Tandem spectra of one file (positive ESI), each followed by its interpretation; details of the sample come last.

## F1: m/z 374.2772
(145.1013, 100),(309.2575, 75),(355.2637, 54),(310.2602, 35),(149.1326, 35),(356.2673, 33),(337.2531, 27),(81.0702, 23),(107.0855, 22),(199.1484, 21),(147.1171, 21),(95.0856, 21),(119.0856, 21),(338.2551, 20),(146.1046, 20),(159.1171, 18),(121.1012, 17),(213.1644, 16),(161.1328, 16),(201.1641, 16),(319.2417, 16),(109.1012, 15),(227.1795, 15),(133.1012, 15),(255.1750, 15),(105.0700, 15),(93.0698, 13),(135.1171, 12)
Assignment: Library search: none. No formula scored well. Precursor loses H2O to 356.2673. Fragments with one fitting formula: 161.1328 C12H17+, 159.1171 C12H15+, 149.1326 C11H17+, 147.1171 C11H15+, 145.1013 C11H13+, 135.1171 C10H15+, 133.1012 C10H13+, 121.1012 C9H13+, 119.0856 C9H11+, 109.1012 C8H13+, 107.0855 C8H11+, 105.0700 C8H9+, 95.0856 C7H11+, 93.0698 C7H9+, 81.0702 C6H9+. Elutes at 6.7 min.

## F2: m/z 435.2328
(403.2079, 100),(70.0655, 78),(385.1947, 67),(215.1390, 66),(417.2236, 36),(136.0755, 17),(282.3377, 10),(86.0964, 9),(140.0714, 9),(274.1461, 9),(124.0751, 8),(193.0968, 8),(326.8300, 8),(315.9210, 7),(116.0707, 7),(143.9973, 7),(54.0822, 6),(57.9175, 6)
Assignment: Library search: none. No formula scored well. Precursor loses H2O to 417.2236, CH4O to 403.2079. Fragments with one fitting formula: 140.0714 C7H10NO2+, 116.0707 C5H10NO2+, 86.0964 C5H12N+, 70.0655 C4H8N+. Commonly read as 70.0655 (proline immonium), though other structures fit. Elutes at 2.4 min.

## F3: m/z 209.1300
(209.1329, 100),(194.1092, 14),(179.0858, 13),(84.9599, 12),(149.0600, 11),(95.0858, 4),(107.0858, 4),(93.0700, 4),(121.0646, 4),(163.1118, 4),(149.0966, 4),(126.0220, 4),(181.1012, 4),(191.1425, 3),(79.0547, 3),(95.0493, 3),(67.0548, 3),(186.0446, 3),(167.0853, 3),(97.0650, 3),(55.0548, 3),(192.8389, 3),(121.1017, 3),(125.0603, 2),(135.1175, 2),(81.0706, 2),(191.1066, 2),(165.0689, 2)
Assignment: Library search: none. No formula scored well. Fragments with one fitting formula: 163.1118 C11H15O+, 149.0966 C10H13O+, 135.1175 C10H15+, 125.0603 C7H9O2+, 121.1017 C9H13+, 107.0858 C8H11+, 97.0650 C6H9O+, 95.0858 C7H11+, 95.0493 C6H7O+, 93.0700 C7H9+, 81.0706 C6H9+, 79.0547 C6H7+, 67.0548 C5H7+, 55.0548 C4H7+. Elutes at 3.6 min.

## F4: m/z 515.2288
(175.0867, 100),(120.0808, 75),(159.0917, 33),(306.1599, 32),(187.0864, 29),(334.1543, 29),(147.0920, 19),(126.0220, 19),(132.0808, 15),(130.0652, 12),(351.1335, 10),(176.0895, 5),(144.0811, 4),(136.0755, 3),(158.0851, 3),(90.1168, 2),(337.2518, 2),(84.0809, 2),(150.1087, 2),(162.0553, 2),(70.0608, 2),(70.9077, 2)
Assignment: Likely NC(Cc1ccccc1)C(=O)NC(Cc1c[nH]c2ccccc12)C(=O)NC(Cc1ccc(O)cc1)C(=O)O or a close isomer (C29H30N4O5, [M+H]+). Elutes at 3.8 min.
Possible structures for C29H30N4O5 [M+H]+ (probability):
- NC(Cc1ccccc1)C(=O)NC(Cc1c[nH]c2ccccc12)C(=O)NC(Cc1ccc(O)cc1)C(=O)O, p=0.78
- other, p=0.22
Peaks:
- 351.1335 = C20H19N2O4+
- 334.1543 = C20H20N3O2+
- 306.1599 = C19H20N3O+
- 187.0864 = C11H11N2O+
- 175.0867 = C10H11N2O+
- 159.0917 = C10H11N2+
- 147.0920 = C9H11N2+
- 144.0811 = C10H10N+
- 132.0808 = C9H10N+
- 130.0652 = C9H8N+
- 120.0808 = C8H10N+

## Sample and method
Organism or sample type: Mus musculus
Acquired on: Q Exactive
Preparation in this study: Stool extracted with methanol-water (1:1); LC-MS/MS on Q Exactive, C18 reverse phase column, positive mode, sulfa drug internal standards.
Latitude and longitude as deposited: 42.06 N, 87.67 W
Sleep: ad libitum
Material: stool
Extract: methanol-water (1:1)
Strain: C57BL/6N
Time: pre sleep deprivation
Method: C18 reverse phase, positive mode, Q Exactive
Treatment: MV
Study: ONR Primary - Stool
Tags: sleep, GNPS, ONR, Stool, Metabolomics
